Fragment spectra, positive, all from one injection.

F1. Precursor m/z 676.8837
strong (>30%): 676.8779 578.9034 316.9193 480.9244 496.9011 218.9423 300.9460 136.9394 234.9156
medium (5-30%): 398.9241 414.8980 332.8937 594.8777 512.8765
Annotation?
Likely inorganic or metal-containing ion. RT 0.4 min.

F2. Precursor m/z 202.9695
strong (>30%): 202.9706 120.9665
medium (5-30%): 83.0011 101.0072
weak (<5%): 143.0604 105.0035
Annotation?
Reads as salt cluster ion (C4H6O4Na2K+). RT 0.4 min.

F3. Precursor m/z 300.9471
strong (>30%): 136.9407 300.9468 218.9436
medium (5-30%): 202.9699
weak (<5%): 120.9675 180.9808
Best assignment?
Likely inorganic or metal-containing ion. RT 0.4 min.

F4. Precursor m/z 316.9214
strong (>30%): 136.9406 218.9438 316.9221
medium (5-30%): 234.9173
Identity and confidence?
Reads as salt cluster ion (C4H9O8PNaK2+). RT 0.4 min.

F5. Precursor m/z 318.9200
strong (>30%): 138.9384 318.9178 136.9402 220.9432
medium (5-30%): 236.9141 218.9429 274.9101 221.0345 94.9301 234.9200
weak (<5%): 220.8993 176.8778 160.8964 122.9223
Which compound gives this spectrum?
Likely inorganic or metal-containing ion. RT 0.4 min.

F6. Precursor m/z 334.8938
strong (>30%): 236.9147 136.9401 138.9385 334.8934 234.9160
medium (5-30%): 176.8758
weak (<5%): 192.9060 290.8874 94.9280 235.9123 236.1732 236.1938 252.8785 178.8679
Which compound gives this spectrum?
Likely inorganic or metal-containing ion. RT 0.4 min.

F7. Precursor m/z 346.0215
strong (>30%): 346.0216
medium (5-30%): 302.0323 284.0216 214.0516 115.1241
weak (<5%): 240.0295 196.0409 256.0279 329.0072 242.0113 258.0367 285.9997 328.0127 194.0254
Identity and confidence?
Likely metal adduct ion. RT 0.4 min.

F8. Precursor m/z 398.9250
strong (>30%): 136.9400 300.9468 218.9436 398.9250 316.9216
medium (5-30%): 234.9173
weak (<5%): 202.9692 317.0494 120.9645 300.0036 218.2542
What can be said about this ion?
Likely inorganic or metal-containing ion. RT 0.4 min.

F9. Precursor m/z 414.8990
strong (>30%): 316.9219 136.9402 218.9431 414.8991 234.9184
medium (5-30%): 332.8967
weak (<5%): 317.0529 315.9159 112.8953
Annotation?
Likely inorganic or metal-containing ion. RT 0.4 min.

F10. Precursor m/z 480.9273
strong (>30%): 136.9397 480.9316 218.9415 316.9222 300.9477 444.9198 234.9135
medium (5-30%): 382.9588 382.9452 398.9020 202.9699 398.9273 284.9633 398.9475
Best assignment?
Likely inorganic or metal-containing ion. RT 0.4 min.

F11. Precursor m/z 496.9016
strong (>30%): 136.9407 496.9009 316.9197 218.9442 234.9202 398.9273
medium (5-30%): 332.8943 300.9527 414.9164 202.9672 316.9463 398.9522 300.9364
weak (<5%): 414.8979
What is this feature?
Likely inorganic or metal-containing ion. RT 0.4 min.

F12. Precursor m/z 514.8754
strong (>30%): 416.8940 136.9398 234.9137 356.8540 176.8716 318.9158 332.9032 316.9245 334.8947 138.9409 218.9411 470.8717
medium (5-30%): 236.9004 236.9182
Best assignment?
Likely inorganic or metal-containing ion. RT 0.4 min.

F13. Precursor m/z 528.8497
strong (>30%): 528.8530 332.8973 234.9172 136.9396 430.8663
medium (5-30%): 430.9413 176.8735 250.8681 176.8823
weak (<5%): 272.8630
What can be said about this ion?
Likely inorganic or metal-containing ion. RT 0.5 min.

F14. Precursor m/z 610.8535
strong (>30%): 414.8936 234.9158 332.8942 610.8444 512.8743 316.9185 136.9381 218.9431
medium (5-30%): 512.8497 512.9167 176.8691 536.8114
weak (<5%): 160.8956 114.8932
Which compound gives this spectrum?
Likely inorganic or metal-containing ion. RT 0.5 min.

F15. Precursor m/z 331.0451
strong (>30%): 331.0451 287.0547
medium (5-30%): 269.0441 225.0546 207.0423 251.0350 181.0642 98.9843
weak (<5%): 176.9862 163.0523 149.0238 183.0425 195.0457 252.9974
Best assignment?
Reads as calcium adduct ion (CaC10H15N2O8+). RT 0.5 min.

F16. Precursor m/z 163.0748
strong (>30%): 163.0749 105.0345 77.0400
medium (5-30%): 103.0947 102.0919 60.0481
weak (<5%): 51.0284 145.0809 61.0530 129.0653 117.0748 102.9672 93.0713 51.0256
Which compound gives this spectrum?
Ion formula probably C10H11O2+. Possibly formed in the source. RT 0.5 min.

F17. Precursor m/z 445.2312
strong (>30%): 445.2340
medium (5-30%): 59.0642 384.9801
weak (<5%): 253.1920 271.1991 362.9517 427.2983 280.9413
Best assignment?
Ion formula probably C24H33N2O6+. This ion alone may not settle the call. RT 0.5 min.

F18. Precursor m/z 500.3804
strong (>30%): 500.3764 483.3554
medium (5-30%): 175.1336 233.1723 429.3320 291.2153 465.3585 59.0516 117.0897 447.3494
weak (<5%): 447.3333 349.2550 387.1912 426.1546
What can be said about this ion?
Precursor loses NH3 to 483.3554. [M+NH4]+ of C24H50O9; a weak lead is PPG (8), CC(O)COC(C)COC(C)COC(C)COC(C)COC(C)COC(C)COC(C)CO or something close to it. This scan alone may not settle the call. RT 0.5 min.
Structure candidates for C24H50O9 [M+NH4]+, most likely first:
  PPG (8), CC(O)COC(C)COC(C)COC(C)COC(C)COC(C)COC(C)COC(C)CO: 0.23
  other: 0.77

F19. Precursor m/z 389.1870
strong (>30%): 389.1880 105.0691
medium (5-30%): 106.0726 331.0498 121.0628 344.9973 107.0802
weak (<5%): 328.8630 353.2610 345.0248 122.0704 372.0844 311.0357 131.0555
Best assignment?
By mass alone: 107.0802 C3H11N2O2+, 105.0691 C8H9+. RT 0.5 min.

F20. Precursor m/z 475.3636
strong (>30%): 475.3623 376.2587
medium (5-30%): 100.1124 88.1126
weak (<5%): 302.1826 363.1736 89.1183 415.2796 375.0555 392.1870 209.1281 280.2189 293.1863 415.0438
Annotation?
By mass alone: 100.1124 C6H14N+, 88.1126 C5H14N+. RT 0.6 min.

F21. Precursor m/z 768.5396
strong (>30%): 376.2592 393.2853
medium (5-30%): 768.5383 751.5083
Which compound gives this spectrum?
Precursor loses NH3 to 751.5083. Ion formula probably C42H70N7O6+. This ion alone may not settle the call. RT 0.6 min.

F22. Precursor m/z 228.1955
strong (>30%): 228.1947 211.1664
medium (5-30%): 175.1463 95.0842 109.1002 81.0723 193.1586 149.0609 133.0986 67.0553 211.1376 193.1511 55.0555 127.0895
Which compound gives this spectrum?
Precursor loses H2O + NH3 to 193.1586. Composition C13H26NO2+; not identified further. RT 0.6 min.

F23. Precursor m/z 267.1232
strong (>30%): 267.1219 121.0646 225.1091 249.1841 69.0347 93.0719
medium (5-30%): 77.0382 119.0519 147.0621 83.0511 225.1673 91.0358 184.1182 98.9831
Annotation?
Precursor loses C6H10O4 to 121.0646. Ion formula probably C14H19O5+. This scan alone may not settle the call. RT 0.6 min.

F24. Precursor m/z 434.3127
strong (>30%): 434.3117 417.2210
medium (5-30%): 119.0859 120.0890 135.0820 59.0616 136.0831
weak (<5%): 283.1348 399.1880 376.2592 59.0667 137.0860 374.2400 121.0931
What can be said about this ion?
Ion formula probably C23H40N5O3+. This ion alone may not settle the call. RT 0.6 min.

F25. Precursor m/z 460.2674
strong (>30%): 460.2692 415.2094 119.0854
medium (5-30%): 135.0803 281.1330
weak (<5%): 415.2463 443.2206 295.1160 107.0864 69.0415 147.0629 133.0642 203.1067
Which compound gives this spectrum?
Precursor loses C2H7N to 415.2094. Ion formula probably C26H38NO6+. RT 0.6 min.

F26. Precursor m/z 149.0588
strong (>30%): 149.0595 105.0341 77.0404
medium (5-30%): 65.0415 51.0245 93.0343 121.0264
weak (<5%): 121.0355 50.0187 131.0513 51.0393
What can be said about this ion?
Ion formula probably C9H9O2+. Possibly formed in the source. RT 0.6 min.

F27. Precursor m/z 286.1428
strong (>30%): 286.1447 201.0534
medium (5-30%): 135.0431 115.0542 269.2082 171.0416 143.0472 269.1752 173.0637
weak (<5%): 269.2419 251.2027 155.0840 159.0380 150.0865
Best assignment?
By mass alone: 115.0542 C9H7+. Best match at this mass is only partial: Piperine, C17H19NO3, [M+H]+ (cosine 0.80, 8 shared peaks). RT 0.6 min.

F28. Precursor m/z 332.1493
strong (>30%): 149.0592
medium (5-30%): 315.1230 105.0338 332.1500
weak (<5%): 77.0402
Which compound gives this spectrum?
Precursor loses NH3 to 315.1230. [M+NH4]+ of C18H18O5, probably Diethylene glycol dibenzoate, O=C(OCCOCCOC(=O)c1ccccc1)c1ccccc1. Class: Benzene and substituted derivatives. RT 0.7 min.
Structure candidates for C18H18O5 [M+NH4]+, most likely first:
  Diethylene glycol dibenzoate, O=C(OCCOCCOC(=O)c1ccccc1)c1ccccc1: 0.87
  other: 0.13

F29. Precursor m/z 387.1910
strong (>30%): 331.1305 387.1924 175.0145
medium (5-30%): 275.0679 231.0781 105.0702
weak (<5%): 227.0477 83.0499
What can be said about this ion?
Ion formula probably C21H27N2O5+. This scan alone may not settle the call. RT 0.7 min.

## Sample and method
Sample origin: Homo sapiens
Material: plasma
Dataset: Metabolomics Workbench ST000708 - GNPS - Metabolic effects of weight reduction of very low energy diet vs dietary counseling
